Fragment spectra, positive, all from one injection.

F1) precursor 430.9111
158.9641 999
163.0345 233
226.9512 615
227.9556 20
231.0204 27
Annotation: Likely salt cluster ion: C6O6F9Na4+. Confidence 0.95. Eluted at 1.6 min.

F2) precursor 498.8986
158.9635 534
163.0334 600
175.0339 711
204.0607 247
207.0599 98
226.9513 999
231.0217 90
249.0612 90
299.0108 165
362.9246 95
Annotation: Reads as inorganic or metal-containing ion. This scan alone may not settle the call. Confidence 0.70. Eluted at 1.6 min.

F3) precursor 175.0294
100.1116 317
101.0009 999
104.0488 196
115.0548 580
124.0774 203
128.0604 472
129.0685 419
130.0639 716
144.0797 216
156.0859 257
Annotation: No confident match or formula. Eluted at 1.6 min.

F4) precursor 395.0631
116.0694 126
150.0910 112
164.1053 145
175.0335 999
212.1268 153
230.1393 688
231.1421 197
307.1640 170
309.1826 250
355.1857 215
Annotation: By mass alone: 116.0694 C5H10NO2+. Eluted at 1.6 min.

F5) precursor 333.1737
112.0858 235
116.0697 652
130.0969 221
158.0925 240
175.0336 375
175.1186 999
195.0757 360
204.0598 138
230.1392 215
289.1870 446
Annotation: Losses from the precursor: CO2 to 289.1870, C8H13NO5 to 130.0969. By mass alone: 116.0697 C5H10NO2+. Eluted at 1.8 min.

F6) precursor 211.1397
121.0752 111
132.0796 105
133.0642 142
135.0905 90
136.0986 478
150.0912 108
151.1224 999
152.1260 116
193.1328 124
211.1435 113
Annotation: C11H19N2O2+; most likely C11H18N2O2 as [M+H]+. No structure assigned. Confidence 0.75. Eluted at 1.9 min.
Annotated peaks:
m/z 121.0752 C7H9N2+
m/z 132.0796 C9H10N+
m/z 133.0642 C9H9O+
m/z 135.0905 C8H11N2+
m/z 150.0912 C9H12NO+
m/z 151.1224 C9H15N2+
m/z 193.1328 C11H17N2O+
m/z 211.1435 precursor

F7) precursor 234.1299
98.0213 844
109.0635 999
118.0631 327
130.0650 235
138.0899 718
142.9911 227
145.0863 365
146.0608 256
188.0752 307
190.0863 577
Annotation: Ranked ion formulas (unconfirmed): C10H20NO5+, score 0.72. The first would be C10H19NO5 as [M+H]+. Assuming C10H20NO5+: assigned ions: 146.0608 C9H8NO+, 145.0863 C7H13O3+, 138.0899 C8H12NO+, 130.0650 C9H8N+, 118.0631 C8H8N+, 109.0635 C7H9O+, 98.0213 C4H4NO2+. Eluted at 1.9 min.

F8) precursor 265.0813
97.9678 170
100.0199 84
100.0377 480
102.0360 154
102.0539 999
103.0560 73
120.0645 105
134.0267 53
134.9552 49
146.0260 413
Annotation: By mass alone: 120.0645 C4H10NO3+, 102.0539 C4H8NO2+. Eluted at 1.9 min.

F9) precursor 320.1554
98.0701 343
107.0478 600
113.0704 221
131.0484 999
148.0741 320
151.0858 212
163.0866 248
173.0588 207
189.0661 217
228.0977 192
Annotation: Ion formula probably C16H22N3O4+. Confidence 0.51. Eluted at 3.9 min.
Annotated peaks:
m/z 98.0701 C4H8N3+
m/z 107.0478 C7H7O+
m/z 113.0704 C5H9N2O+
m/z 131.0484 C9H7O+
m/z 148.0741 C9H10NO+
m/z 151.0858 C8H11N2O+
m/z 163.0866 C9H11N2O+
m/z 173.0588 C11H9O2+
m/z 189.0661 C10H9N2O2+
m/z 228.0977 C9H14N3O4+

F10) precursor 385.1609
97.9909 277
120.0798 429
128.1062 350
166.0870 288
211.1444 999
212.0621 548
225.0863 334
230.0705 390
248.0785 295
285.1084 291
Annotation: Unassigned. Eluted at 3.9 min.

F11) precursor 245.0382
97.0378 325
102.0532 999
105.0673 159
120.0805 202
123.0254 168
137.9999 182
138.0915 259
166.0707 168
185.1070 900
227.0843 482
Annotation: By mass alone: 102.0532 C4H8NO2+. Eluted at 3.9 min.

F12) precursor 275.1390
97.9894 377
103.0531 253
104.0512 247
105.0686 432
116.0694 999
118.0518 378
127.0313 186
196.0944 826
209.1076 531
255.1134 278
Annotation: By mass alone: 116.0694 C5H10NO2+. Ranked ion formulas (unconfirmed): C12H23N2O3S+, score 0.13. Eluted at 4.0 min.

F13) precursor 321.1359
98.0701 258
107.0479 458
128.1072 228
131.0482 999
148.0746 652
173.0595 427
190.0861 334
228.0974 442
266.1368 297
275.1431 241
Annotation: Ranked ion formulas (unconfirmed): C15H21N4O2S+, score 0.17. Eluted at 4.1 min.

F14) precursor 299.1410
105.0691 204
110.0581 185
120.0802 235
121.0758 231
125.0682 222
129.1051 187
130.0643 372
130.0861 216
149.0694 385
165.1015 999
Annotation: Ranked ion formulas (unconfirmed): C14H23N2O3S+, score 0.25. Eluted at 4.1 min.

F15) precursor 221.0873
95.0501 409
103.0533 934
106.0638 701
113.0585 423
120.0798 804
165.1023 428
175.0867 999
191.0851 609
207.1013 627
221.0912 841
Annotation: No confident match or formula. Eluted at 4.1 min.

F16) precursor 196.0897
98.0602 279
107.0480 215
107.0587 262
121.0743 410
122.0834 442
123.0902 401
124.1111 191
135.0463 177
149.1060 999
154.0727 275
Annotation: Ranked ion formulas (unconfirmed): C9H14N3S+, score 0.23. Eluted at 4.1 min.

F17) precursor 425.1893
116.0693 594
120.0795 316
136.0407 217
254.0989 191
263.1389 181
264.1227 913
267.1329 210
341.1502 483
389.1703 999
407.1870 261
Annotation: C20H29N2O8+; most likely C20H28N2O8 as [M+H]+. No structure assigned. Class: Carboxylic acids and derivatives. This scan alone may not settle the call. Confidence 0.91. Eluted at 4.1 min.
Ranked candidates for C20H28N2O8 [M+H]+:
O=C(CNC(Cc1ccccc1)C(=O)N1CCCC1C(=O)O)C(O)C(O)C(O)CO (in silico), p=17%
O=C(O)C1CCCN1C(=O)C(Cc1ccccc1)NCC1(O)OC(CO)C(O)C1O (in silico), p=4%
not listed, p=79%
Annotated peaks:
m/z 116.0693 C5H10NO2+
m/z 120.0795 C8H10N+
m/z 254.0989 C12H16NO5+
m/z 263.1389 C14H19N2O3+
m/z 264.1227 C14H18NO4+
m/z 267.1329 C13H19N2O4+
m/z 341.1502 C19H21N2O4+
m/z 389.1703 C20H25N2O6+

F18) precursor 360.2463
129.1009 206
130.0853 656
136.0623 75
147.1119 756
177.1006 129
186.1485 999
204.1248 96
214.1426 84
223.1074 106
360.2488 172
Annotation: Ranked ion formulas (unconfirmed): C17H34N3O5+, score 0.15. Eluted at 4.2 min.

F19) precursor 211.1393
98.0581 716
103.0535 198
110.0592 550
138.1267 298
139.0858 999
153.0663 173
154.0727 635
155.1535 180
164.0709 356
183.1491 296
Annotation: By mass alone: 155.1535 C9H19N2+. Eluted at 4.2 min.

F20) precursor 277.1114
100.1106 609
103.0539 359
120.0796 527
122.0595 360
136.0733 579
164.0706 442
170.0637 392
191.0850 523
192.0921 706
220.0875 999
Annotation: By mass alone: 100.1106 C6H14N+. Eluted at 4.2 min.

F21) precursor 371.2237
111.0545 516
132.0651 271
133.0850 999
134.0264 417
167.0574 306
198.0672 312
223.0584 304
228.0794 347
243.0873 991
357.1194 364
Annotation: Not annotated. Eluted at 4.2 min.

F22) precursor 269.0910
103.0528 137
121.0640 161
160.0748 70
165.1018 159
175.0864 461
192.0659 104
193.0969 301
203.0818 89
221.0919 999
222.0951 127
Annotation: Ranked ion formulas (unconfirmed): C15H13N2O3+, score 0.70; C12H17N2O3S+, score 0.11. Assuming C15H13N2O3+: peaks explained: 203.0818 C11H11N2O2+, 192.0659 C10H10NO3+, 160.0748 C10H10NO+, 121.0640 C8H9O+, 103.0528 C8H7+. Eluted at 4.2 min.

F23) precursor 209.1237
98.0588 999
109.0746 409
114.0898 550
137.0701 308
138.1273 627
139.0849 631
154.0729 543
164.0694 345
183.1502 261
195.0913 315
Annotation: No confident match or formula. Eluted at 4.4 min.

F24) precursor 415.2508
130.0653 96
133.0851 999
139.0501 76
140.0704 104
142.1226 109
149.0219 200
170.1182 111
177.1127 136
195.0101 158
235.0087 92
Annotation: Ion formula probably C18H39O10+. Another ion of the same compound would help confirm this. Confidence 0.67. Eluted at 4.4 min.
Annotated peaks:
m/z 133.0851 C6H13O3+
m/z 149.0219 C8H5O3+
m/z 177.1127 C8H17O4+
m/z 195.0101 C5H7O8+

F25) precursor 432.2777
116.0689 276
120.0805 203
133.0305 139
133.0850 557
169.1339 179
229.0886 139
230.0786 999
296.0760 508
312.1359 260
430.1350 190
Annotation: Ion formula probably C18H42NO10+. This scan alone may not settle the call. Eluted at 4.5 min.

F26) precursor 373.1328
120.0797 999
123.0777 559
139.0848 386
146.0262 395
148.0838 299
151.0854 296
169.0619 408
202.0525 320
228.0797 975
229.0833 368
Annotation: No confident match or formula. Eluted at 4.5 min.

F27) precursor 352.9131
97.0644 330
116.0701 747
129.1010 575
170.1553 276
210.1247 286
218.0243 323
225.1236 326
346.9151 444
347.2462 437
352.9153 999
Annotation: By mass alone: 116.0701 C5H10NO2+. Eluted at 4.6 min.

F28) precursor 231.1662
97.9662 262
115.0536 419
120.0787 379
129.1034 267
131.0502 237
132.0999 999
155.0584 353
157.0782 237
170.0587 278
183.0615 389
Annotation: Ion formula probably C11H23N2O3+. Possibly formed in the source. Much of the strong signal is not assigned to this ion. Eluted at 4.6 min.

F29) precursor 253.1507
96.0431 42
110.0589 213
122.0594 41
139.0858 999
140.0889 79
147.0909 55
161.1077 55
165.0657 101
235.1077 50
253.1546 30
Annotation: Ranked ion formulas (unconfirmed): C13H21N2O3+, score 0.25. Eluted at 4.7 min.

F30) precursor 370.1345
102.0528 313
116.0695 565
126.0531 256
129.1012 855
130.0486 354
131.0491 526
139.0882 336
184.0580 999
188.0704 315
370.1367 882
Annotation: C17H21N3NaO5+; most likely C17H21N3O5 as [M+Na]+. No structure assigned. Another ion of the same compound would help confirm this. Confidence 0.82. Eluted at 4.7 min.
Annotated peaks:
m/z 102.0528 C4H8NO2+
m/z 116.0695 C5H10NO2+
m/z 131.0491 C9H7O+
m/z 188.0704 C11H10NO2+
m/z 370.1367 precursor

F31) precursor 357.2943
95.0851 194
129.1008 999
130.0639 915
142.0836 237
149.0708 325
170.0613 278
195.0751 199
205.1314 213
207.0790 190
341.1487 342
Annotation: Not annotated. Eluted at 4.7 min.

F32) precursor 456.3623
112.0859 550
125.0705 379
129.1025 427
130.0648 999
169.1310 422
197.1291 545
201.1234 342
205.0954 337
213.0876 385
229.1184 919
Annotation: No confident match or formula. Eluted at 4.8 min.

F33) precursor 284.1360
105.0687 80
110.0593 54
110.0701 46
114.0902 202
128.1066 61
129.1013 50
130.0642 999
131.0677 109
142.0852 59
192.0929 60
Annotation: [M+H]+ of C16H17N3O2; probably cyclo(L-Trp-L-Pro), O=C1NC(Cc2c[nH]c3ccccc23)C(=O)N2CCCC12 or a near isomer. Confidence 0.77. Eluted at 4.8 min.
Ranked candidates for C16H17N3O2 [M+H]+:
cyclo(L-Trp-L-Pro), O=C1NC(Cc2c[nH]c3ccccc23)C(=O)N2CCCC12, p=77%
not listed, p=23%
Annotated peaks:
m/z 105.0687 C8H9+
m/z 110.0593 C6H8NO+
m/z 110.0701 C5H8N3+
m/z 114.0902 C6H12NO+
m/z 130.0642 C9H8N+
m/z 142.0852 C7H12NO2+

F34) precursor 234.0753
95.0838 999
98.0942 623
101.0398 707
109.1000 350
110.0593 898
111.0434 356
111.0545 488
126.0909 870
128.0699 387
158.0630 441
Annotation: Ranked ion formulas (unconfirmed): C12H12NO4+, score 0.66. The first would be C12H11NO4 as [M+H]+. Assuming C12H12NO4+: fragments: 111.0434 C6H7O2+, 110.0593 C6H8NO+, 101.0398 C8H5+. Eluted at 4.8 min.

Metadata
Source: Photorhabdus or Xenorhabdus
MS platform: impact
Study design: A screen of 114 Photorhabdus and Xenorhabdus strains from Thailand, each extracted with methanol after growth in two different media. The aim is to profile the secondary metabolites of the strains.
Preparation in this study: Bacterial cultures grown in two media, extracted with methanol, analysed by LC-MS/MS on a Bruker impact qTOF.
Sample metadata: extract: methanol; material: bacterial culture extract; method: Bruker impact qTOF LC-MS/MS
Data set: PhotoXeno Thai screen
